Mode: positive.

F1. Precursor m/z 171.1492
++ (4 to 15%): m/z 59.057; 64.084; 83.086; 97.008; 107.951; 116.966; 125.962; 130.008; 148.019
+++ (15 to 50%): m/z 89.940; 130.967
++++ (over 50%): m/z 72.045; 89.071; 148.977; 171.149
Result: Tentative composition C9H19N2O+. It comes off at 1.4 min.

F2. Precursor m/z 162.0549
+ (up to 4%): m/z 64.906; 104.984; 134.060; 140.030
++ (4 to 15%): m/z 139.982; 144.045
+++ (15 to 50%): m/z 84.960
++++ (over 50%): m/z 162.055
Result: Tentative composition C9H8NO2+. It comes off at 1.5 min.

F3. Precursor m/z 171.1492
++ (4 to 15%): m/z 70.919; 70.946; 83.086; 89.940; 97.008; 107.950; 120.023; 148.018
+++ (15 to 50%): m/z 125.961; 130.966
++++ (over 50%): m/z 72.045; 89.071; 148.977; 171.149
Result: [M+H]+ of C9H18N2O; best candidate, uncertain: 3-Cyclohexyl-1,1-dimethylurea, CN(C)C(=O)NC1CCCCC1. Confidence 0.60. It comes off at 1.9 min.
Fragment ions: m/z 171.149 precursor; m/z 89.071 C3H9N2O+ (C6H10 lost); m/z 83.086 C6H11+ (C3H8N2O lost); m/z 72.045 C3H6NO+ (C6H13N lost)
Structure candidates for C9H18N2O [M+H]+, most likely first: 3-Cyclohexyl-1,1-dimethylurea, CN(C)C(=O)NC1CCCCC1: 0.60; none of these: 0.40

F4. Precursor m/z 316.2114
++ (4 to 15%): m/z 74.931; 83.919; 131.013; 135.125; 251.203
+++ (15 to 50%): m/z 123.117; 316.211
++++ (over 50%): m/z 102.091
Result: Likely formula C16H29NO5 ([M+H]+, ion C16H30NO5+). A better scan would help confirm this. Confidence 0.83. It comes off at 2.1 min.
Fragment ions: m/z 316.211 precursor; m/z 123.117 C9H15+ (C7H15NO5 lost); m/z 102.091 C5H12NO+

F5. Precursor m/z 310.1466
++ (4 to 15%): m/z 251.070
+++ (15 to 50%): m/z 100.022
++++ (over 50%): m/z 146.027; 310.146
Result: Tentative composition C16H24NO3S+. A better scan would help confirm this. Confidence 0.80. It comes off at 1.9 min.
Fragment ions: m/z 310.146 precursor; m/z 146.027 C5H8NO2S+ (C11H16O lost); m/z 100.022 C4H6NS+
Structure candidates for C16H23NO3S [M+H]+, most likely first: CCC(C)(C)c1ccc(OCC2NC(C(=O)O)CS2)cc1: 0.24; Cc1ccc(C(C)(C)C)c(OCC2NC(C(=O)O)CS2)c1: 0.07; none of these: 0.69

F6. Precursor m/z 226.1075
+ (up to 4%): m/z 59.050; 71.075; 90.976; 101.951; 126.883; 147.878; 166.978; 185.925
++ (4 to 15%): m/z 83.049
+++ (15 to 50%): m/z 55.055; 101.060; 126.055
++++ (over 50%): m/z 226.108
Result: Tentative composition C11H16NO4+. Confidence 0.63. It comes off at 1.2 min.
Fragment ions: m/z 226.108 precursor; m/z 126.055 C6H8NO2+ (C5H8O2 lost); m/z 101.060 C5H9O2+ (C6H7NO2 lost); m/z 83.049 C5H7O+ (C6H9NO3 lost); m/z 59.050 C3H7O+ (C8H9NO3 lost); m/z 55.055 C4H7+ (C7H9NO4 lost)
Structure candidates for C11H15NO4 [M+H]+, most likely first: 5-(3-hydroxy-2-methyl-4-oxo-1-pyridinyl)pentanoic acid, Cc1c(O)c(=O)ccn1CCCCC(=O)O: 0.35; none of these: 0.65

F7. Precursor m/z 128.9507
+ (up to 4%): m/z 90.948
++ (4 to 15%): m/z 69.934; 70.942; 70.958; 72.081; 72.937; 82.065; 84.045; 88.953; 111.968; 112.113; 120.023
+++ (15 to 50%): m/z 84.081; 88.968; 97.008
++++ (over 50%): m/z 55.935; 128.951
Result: Likely inorganic or metal-containing ion. Confidence 0.80. It comes off at 2.2 min.

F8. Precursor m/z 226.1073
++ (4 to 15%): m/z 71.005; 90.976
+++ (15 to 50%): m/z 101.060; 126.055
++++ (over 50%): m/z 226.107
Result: Likely formula C11H15NO4 ([M+H]+, ion C11H16NO4+). Confidence 0.80. It comes off at 1.7 min.
Fragment ions: m/z 226.107 precursor; m/z 126.055 C6H8NO2+ (C5H8O2 lost); m/z 101.060 C5H9O2+ (C6H7NO2 lost)
Structure candidates for C11H15NO4 [M+H]+, most likely first: Cc1c(O)c(=O)ccn1C1CCC(CO)O1: 0.22; Cc1cn(C2CCC(CO)O2)c(=O)cc1O: 0.04; none of these: 0.74

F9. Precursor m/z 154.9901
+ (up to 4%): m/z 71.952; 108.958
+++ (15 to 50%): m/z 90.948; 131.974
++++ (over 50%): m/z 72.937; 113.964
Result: Likely inorganic or metal-containing ion. Confidence 0.80. It comes off at 1.6 min.

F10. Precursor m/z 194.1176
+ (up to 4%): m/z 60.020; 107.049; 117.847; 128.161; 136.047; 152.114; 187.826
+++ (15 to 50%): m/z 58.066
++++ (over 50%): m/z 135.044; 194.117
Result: [M]+ of C11H16NO2; best candidate, uncertain: (4-carboxyphenyl)methyl-trimethylazanium, C[N+](C)(C)Cc1ccc(C(=O)O)cc1. Confidence 0.58. It comes off at 1.4 min.
Fragment ions: m/z 194.117 precursor; m/z 135.044 C8H7O2+ (C3H9N lost); m/z 58.066 C3H8N+ (C8H8O2 lost)
Structure candidates for C11H16NO2 [M]+, most likely first: (4-carboxyphenyl)methyl-trimethylazanium, C[N+](C)(C)Cc1ccc(C(=O)O)cc1: 0.58; (3-carboxyphenyl)methyl-trimethylazanium, C[N+](C)(C)Cc1cccc(C(=O)O)c1: 0.06; none of these: 0.36

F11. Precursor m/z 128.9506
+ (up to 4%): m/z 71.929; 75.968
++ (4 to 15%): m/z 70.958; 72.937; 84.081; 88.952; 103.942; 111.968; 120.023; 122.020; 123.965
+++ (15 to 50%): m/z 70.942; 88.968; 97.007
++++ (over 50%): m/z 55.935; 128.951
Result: Likely inorganic or metal-containing ion. Confidence 0.80. It comes off at 1.7 min.

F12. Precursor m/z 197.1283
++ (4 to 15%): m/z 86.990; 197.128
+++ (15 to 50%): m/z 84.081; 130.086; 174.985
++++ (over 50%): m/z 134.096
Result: Likely alpha-Amino-1H-pyrrole-1-hexanoic acid, NC(CCCCn1cccc1)C(=O)O (C10H16N2O2, [M+H]+). Class: Carboxylic acids and derivatives. Confidence 0.72. It comes off at 1.5 min.
Fragment ions: m/z 197.128 precursor; m/z 134.096 C9H12N+ (CH5NO2 lost); m/z 130.086 C6H12NO2+ (C4H5N lost); m/z 84.081 C5H10N+ (C5H7NO2 lost)
Structure candidates for C10H16N2O2 [M+H]+, most likely first: alpha-Amino-1H-pyrrole-1-hexanoic acid, NC(CCCCn1cccc1)C(=O)O: 0.72; none of these: 0.28

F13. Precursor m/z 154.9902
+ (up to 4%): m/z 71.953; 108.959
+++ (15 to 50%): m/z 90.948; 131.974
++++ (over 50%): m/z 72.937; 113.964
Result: Likely inorganic or metal-containing ion. Confidence 0.80. It comes off at 1.2 min.

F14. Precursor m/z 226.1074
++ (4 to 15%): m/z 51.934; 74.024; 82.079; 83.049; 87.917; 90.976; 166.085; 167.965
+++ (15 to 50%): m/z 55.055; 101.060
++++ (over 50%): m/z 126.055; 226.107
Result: Tentative composition C11H16NO4+. Confidence 0.63. It comes off at 2.1 min.
Fragment ions: m/z 226.107 precursor; m/z 166.085 C9H12NO2+ (C2H4O2 lost); m/z 126.055 C6H8NO2+ (C5H8O2 lost); m/z 101.060 C5H9O2+ (C6H7NO2 lost); m/z 83.049 C5H7O+ (C6H9NO3 lost); m/z 74.024 C2H4NO2+ (C9H12O2 lost); m/z 55.055 C4H7+ (C7H9NO4 lost)
Structure candidates for C11H15NO4 [M+H]+, most likely first: 5-(3-hydroxy-2-methyl-4-oxo-1-pyridinyl)pentanoic acid, Cc1c(O)c(=O)ccn1CCCCC(=O)O: 0.35; none of these: 0.65

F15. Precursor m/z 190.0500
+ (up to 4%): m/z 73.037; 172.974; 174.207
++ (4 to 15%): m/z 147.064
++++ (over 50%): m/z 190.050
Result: Tentative composition C10H8NO3+. It comes off at 1.1 min.

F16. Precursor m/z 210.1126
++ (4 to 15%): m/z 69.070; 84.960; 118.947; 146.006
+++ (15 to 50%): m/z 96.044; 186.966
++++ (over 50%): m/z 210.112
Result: Tentative composition C11H16NO3+. Confidence 0.51. It comes off at 1.4 min.
Fragment ions: m/z 210.112 precursor; m/z 96.044 C5H6NO+ (C6H10O2 lost); m/z 69.070 C5H9+ (C6H7NO3 lost)

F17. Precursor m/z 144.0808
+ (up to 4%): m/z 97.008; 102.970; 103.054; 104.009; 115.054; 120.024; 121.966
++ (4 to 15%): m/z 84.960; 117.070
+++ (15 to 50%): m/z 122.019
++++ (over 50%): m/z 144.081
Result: Likely inorganic or metal-containing ion. A better scan would help confirm this. Confidence 0.78. It comes off at 1.4 min.

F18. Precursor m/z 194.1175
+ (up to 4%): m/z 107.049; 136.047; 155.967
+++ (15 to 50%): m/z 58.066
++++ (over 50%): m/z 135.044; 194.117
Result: [M]+ of C11H16NO2; best candidate, uncertain: (4-carboxyphenyl)methyl-trimethylazanium, C[N+](C)(C)Cc1ccc(C(=O)O)cc1. Confidence 0.58. It comes off at 1.8 min.
Fragment ions: m/z 194.117 precursor; m/z 135.044 C8H7O2+ (C3H9N lost); m/z 58.066 C3H8N+ (C8H8O2 lost)
Structure candidates for C11H16NO2 [M]+, most likely first: (4-carboxyphenyl)methyl-trimethylazanium, C[N+](C)(C)Cc1ccc(C(=O)O)cc1: 0.58; (3-carboxyphenyl)methyl-trimethylazanium, C[N+](C)(C)Cc1cccc(C(=O)O)c1: 0.06; none of these: 0.36

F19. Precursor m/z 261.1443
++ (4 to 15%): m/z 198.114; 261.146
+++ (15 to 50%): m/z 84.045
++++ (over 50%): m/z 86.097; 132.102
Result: Tentatively gamma-Glutamylleucine, CC(C)CC(NC(=O)CCC(N)C(=O)O)C(=O)O or a related isomer (C11H20N2O5, [M+H]+). Confidence 0.57. It comes off at 1.1 min.
Fragment ions: m/z 261.146 precursor; m/z 132.102 C6H14NO2+ (C5H7NO3 lost); m/z 86.097 C5H12N+ (C6H9NO5 lost); m/z 84.045 C4H6NO+ (C7H15NO4 lost)
Structure candidates for C11H20N2O5 [M+H]+, most likely first: gamma-Glutamylleucine, CC(C)CC(NC(=O)CCC(N)C(=O)O)C(=O)O: 0.57; gamma-Glu-Ile, CCC(C)C(NC(=O)CCC(N)C(=O)O)C(=O)O: 0.15; 2-[[(4S)-4-amino-4-carboxybutanoyl]amino]hexanoic acid, CCCCC(NC(=O)CCC(N)C(=O)O)C(=O)O: 0.08; none of these: 0.20

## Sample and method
Sample origin: Rattus
Instrument: Q Exactive
Study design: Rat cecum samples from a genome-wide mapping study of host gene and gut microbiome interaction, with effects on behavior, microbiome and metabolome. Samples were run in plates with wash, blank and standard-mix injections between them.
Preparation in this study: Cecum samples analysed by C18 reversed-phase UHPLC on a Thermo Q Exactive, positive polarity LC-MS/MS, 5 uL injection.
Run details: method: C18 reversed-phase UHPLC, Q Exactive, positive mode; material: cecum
Dataset: SEED - Rat Cecum
MassIVE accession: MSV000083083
